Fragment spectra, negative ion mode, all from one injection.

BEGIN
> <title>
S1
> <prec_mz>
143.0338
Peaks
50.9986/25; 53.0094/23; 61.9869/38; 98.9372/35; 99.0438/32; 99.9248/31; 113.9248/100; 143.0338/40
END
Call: Likely inorganic or metal-containing ion. A better scan would help confirm this. The spectrum may be mixed. Retention time: 1666 s. Energy setting: 21.5.

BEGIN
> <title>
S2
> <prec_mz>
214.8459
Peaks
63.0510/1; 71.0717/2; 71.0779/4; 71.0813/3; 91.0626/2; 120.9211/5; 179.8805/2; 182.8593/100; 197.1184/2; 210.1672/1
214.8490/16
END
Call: Likely inorganic or metal-containing ion. The spectrum may be mixed. Retention time: 1667 s. Energy setting: 21.5.

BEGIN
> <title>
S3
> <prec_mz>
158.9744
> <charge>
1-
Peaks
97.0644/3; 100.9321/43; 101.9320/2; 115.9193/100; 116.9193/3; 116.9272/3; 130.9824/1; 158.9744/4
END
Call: Likely inorganic or metal-containing ion. Retention time: 1667 s. Energy setting: 21.5.

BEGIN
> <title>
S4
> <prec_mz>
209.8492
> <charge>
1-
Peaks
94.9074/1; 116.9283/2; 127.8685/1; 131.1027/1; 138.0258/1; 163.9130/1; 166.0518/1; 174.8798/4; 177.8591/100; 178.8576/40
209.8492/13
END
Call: Likely inorganic or metal-containing ion. Retention time: 1667 s. Energy setting: 21.5.

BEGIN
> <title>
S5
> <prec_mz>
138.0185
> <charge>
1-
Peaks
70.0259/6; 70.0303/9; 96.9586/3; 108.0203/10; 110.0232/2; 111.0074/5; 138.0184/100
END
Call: Likely inorganic or metal-containing ion. A better scan would help confirm this. Retention time: 1667 s. Energy setting: 21.5.

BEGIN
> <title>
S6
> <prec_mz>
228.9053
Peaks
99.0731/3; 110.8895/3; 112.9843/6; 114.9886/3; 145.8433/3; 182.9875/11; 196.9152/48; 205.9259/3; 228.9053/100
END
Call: Likely inorganic or metal-containing ion. Retention time: 1668 s. Energy setting: 21.5.

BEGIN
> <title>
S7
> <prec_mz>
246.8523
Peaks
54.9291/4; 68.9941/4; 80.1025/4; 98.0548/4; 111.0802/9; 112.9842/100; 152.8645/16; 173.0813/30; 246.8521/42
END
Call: Likely inorganic or metal-containing ion. Retention time: 1669 s. Energy setting: 21.5.

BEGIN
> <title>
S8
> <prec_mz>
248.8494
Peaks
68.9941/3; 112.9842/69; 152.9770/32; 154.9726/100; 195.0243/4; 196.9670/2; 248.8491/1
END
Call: Likely inorganic or metal-containing ion. The spectrum may be mixed. Retention time: 1670 s. Energy setting: 21.5.

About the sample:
Source: Solanum lycopersicum
Mass spectrometer: Thermo Q Exactive Plus Orbitrap
Preparation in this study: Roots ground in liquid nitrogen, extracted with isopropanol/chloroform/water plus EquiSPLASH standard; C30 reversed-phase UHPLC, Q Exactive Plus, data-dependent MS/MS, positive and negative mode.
This injection: material: roots; extract: isopropanol/chloroform/methanol lipid extraction; treatment: control (no waterlogging); method: C30 reversed phase, negative mode; strain: Moneymaker
Dataset: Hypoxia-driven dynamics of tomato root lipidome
